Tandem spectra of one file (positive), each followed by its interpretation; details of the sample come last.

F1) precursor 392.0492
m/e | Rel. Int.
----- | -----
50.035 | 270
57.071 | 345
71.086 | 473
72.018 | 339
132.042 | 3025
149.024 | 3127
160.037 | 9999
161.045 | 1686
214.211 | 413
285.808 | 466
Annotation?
Low-mass fragments fit 161.045 C6H9O5+. Ranked ion formulas (unconfirmed): C12H15N3O10P+ (74% of fragment height). It comes off at 2.9 min.

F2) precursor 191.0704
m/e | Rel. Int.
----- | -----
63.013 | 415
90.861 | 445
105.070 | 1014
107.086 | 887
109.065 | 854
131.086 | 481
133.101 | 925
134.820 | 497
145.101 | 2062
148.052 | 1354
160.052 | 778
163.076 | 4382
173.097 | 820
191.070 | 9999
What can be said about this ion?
Losses from the precursor: CO to 163.076, C3H2O3 to 105.070. Tentatively 3,4-Dimethoxycinnamic acid, COc1ccc(C=CC(=O)O)cc1OC (C11H12O4, [M+H-H2O]+). This spectrum alone may not be enough to confirm it. It comes off at 3.1 min.
Candidates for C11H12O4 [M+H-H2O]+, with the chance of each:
  3,4-Dimethoxycinnamic acid, COc1ccc(C=CC(=O)O)cc1OC (68%)
  none of these (32%)

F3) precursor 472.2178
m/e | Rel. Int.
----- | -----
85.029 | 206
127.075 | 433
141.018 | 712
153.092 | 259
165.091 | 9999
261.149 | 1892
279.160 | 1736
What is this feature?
Fragment formulas: 261.149 C16H21O3+, 165.091 C10H13O2+. [M+NH4]+ of C22H30O10; probably alpha-CEHC glucuronide, Cc1c(C)c2c(c(C)c1OC1OC(C(=O)O)C(O)C(O)C1O)CCC(C)(CCC(=O)O)O2 or a near isomer. It comes off at 3.1 min.
Candidates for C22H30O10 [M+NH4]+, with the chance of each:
  alpha-CEHC glucuronide, Cc1c(C)c2c(c(C)c1OC1OC(C(=O)O)C(O)C(O)C1O)CCC(C)(CCC(=O)O)O2 (36%)
  none of these (64%)

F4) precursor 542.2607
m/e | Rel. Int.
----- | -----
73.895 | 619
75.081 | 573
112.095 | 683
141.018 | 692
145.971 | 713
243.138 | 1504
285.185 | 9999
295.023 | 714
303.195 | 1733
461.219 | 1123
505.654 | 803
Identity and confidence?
Peaks explained: 285.185 C19H25O2+, 243.138 C16H19O2+. Ion formula probably C26H40NO11+. It comes off at 3.4 min.

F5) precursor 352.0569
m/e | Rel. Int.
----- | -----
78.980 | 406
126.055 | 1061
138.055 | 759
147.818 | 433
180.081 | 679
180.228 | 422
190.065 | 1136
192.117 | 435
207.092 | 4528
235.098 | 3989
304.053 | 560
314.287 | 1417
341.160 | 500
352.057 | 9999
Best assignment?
Losses from the precursor: CH4S to 304.053. Low-mass fragments fit 138.055 C7H8NO2+, 126.055 C6H8NO2+. It comes off at 3.5 min.

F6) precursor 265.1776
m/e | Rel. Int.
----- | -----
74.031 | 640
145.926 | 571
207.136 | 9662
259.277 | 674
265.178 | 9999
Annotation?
Ion formula probably C14H26NaO3+. It comes off at 3.6 min.

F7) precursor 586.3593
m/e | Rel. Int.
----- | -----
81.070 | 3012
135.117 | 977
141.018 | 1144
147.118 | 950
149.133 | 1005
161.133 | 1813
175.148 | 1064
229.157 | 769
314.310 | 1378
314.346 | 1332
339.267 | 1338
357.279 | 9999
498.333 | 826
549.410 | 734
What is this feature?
Assigned ions: 357.279 C24H37O2+, 161.133 C12H17+, 81.070 C6H9+. Tentatively hyodeoxycholate 6-O-(beta-glucuronate), CC(CCC(=O)O)C1CCC2C3CC(OC4OC(C(=O)O)C(O)C(O)C4O)C4CC(O)CCC4(C)C3CCC12C or a related isomer (C30H48O10, [M+NH4]+). Likely class: Steroids and steroid derivatives. It comes off at 3.8 min.
Candidates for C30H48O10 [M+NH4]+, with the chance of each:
  hyodeoxycholate 6-O-(beta-glucuronate), CC(CCC(=O)O)C1CCC2C3CC(OC4OC(C(=O)O)C(O)C(O)C4O)C4CC(O)CCC4(C)C3CCC12C (23%)
  chenodeoxycholoyl-24-O-(beta-glucuronate), CC(CCC(=O)OC1OC(C(=O)O)C(O)C(O)C1O)C1CCC2C3C(O)CC4CC(O)CCC4(C)C3CCC12C (10%)
  hyodeoxycholoyl-24-O-(beta-glucuronate), CC(CCC(=O)OC1OC(C(=O)O)C(O)C(O)C1O)C1CCC2C3CC(O)C4CC(O)CCC4(C)C3CCC12C (6%)
  deoxycholic acid 3-glucuronide, CC(CCC(=O)O)C1CCC2C3CCC4CC(OC5OC(C(=O)O)C(O)C(O)C5O)CCC4(C)C3CC(O)C12C (6%)
  none of these (55%)

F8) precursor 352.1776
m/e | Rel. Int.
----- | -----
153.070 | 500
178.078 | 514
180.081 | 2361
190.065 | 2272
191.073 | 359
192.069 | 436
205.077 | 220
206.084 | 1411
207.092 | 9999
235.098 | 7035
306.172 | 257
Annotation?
Peaks explained: 235.098 C14H11N4+, 207.092 C14H11N2+, 190.065 C14H8N+, 180.081 C13H10N+, 153.070 C12H9+. Likely CC(C)C(NCc1ccc(-c2ccccc2-c2nn[nH]n2)cc1)C(=O)O (C19H21N5O2, [M+H]+). Likely class: Carboxylic acids and derivatives. It comes off at 4.3 min.
Candidates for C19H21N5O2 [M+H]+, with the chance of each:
  CC(C)C(NCc1ccc(-c2ccccc2-c2nn[nH]n2)cc1)C(=O)O (74%)
  none of these (26%)

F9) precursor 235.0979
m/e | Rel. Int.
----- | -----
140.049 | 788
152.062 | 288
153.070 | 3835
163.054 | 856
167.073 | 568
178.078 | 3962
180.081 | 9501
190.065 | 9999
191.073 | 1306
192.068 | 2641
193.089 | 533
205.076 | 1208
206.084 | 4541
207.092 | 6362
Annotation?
Fragment formulas: 180.081 C13H10N+, 153.070 C12H9+, 140.049 C10H6N+. C14H11N4+; most likely C14H10N4 as [M+H]+. No structure assigned. It comes off at 4.3 min.

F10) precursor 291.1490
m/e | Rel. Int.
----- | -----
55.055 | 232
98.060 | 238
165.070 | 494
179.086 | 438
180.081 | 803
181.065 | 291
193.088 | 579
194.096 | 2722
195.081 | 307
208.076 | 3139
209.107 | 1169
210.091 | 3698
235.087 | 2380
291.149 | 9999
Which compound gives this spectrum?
Losses from the precursor: C4H8 to 235.087. Low-mass fragments fit 98.060 C5H8NO+, 55.055 C4H7+. Ranked ion formulas (unconfirmed): C19H19N2O+ (100% of fragment height); C11H23N4O3S+ (88% of fragment height). It comes off at 4.3 min.

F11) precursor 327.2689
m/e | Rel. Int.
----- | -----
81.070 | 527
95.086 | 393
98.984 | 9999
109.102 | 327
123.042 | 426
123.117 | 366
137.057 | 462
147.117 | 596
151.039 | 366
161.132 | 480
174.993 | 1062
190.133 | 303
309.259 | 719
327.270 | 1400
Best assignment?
Low-mass fragments fit 147.117 C11H15+, 81.070 C6H9+. It comes off at 4.4 min.

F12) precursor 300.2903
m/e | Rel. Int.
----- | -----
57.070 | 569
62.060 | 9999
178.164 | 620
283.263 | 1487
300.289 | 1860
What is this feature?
Losses from the precursor: NH3 to 283.263. Main product ions: 283.263 C18H35O2+, 62.060 C2H8NO+, 57.070 C4H9+. [M+H]+ of C18H37NO2; probably Palmitoylethanolamide, CCCCCCCCCCCCCCCC(=O)NCCO or a near isomer. It comes off at 5.9 min.
Candidates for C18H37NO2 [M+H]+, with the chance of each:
  Palmitoylethanolamide, CCCCCCCCCCCCCCCC(=O)NCCO (21%)
  none of these (79%)

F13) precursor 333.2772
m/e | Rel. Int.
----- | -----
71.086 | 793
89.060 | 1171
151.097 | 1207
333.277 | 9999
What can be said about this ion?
Ion formula probably C20H38NaO2+. It comes off at 6.1 min.

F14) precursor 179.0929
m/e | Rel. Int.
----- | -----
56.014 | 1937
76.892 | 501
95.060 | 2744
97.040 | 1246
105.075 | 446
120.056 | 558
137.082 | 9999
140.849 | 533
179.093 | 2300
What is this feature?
Losses from the precursor: C2H2O to 137.082. Fragment formulas: 137.082 C6H9N4+, 95.060 C5H7N2+. C8H11N4O+; most likely C8H10N4O as [M+H]+. No structure assigned. It comes off at 9.1 min.

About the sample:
Source: Homo sapiens
Acquired on: Q Exactive
Sample metadata: material: plasma; clinical group: osteoarthritis
Data set: 05122022 Osteoarthritis plasma
Tags: plasma, arthritis
MassIVE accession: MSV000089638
